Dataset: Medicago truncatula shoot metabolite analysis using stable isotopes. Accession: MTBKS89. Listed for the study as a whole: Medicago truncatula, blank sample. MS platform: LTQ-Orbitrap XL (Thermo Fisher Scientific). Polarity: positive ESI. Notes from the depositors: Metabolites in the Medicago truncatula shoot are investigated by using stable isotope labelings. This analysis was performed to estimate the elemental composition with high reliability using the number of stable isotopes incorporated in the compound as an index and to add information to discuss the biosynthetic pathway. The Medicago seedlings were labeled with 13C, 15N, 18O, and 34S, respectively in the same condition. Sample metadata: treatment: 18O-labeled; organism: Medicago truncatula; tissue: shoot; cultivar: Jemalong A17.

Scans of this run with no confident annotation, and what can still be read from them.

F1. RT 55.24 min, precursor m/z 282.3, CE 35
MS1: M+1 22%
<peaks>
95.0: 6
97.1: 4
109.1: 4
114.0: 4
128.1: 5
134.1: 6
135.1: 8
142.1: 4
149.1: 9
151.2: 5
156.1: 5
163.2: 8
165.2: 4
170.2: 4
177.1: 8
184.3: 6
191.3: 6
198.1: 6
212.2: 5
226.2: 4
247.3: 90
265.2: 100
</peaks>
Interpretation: Ion formula probably C18H36NO+. The call may need more than this one scan.

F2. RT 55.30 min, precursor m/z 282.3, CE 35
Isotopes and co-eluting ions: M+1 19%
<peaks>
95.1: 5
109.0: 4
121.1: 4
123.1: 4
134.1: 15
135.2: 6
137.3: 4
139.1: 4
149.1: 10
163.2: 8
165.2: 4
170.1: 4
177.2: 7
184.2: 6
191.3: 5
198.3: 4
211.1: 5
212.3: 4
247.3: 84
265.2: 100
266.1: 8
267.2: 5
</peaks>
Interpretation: Ion formula probably C18H36NO+. The call may need more than this one scan.

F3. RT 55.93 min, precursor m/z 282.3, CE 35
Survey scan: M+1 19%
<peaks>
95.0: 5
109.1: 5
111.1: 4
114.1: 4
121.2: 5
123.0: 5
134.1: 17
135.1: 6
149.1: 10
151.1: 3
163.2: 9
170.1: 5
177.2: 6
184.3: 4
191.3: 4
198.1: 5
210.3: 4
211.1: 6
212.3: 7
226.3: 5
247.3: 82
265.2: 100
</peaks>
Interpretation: Ion formula probably C18H36NO+. The call may need more than this one scan.

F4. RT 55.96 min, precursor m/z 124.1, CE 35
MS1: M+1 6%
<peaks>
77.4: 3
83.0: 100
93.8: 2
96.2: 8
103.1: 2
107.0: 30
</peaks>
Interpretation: Ion formula probably C6H10N3+. The call may need more than this one scan.

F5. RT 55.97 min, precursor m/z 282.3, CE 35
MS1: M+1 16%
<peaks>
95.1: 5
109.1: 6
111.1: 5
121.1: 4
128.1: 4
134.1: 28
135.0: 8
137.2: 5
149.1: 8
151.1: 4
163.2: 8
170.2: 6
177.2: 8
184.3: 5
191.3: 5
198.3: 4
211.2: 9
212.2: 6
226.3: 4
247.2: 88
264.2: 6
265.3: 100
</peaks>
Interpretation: Ion formula probably C18H36NO+. The call may need more than this one scan.

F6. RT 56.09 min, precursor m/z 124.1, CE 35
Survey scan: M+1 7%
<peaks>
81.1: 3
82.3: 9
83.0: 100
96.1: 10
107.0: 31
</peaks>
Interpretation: Ion formula probably C6H10N3+. The call may need more than this one scan.

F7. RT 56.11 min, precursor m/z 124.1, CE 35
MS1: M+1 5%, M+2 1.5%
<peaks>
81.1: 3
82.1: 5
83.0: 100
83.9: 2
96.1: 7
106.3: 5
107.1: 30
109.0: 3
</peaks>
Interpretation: Ion formula probably C6H10N3+. The call may need more than this one scan.

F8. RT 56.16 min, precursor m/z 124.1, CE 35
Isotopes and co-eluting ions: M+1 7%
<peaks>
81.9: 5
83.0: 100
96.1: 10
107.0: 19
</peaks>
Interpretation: Ion formula probably C6H10N3+. The call may need more than this one scan.

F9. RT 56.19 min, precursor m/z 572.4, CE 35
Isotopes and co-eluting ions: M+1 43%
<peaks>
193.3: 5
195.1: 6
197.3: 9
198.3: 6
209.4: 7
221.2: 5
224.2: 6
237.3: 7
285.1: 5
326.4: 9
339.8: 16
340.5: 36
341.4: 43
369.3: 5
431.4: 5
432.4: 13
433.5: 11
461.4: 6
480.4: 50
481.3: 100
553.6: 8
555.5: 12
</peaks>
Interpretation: Ion formula probably C28H62NO10+. The call may need more than this one scan.

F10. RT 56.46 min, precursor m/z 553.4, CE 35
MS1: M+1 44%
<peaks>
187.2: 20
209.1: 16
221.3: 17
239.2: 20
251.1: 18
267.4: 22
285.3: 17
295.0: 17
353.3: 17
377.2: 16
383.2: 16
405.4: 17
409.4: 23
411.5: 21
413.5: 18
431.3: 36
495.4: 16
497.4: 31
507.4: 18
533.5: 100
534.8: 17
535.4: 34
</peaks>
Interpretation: Ion formula probably C29H61O9+. The call may need more than this one scan.

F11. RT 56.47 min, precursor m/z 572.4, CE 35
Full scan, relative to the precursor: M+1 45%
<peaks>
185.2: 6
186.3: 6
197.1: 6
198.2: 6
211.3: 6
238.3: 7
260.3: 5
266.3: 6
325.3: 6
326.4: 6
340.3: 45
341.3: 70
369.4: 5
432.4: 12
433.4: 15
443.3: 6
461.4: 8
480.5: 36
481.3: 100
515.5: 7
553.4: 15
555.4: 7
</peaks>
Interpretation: Ion formula probably C28H62NO10+. The call may need more than this one scan.

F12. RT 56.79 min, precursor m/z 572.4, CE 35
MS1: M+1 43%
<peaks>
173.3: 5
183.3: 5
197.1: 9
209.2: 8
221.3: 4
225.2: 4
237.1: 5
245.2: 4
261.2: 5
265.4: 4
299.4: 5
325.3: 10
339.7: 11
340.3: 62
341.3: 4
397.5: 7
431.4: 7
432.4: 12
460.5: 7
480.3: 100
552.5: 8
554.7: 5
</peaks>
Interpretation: Ion formula probably C28H62NO10+. The call may need more than this one scan.
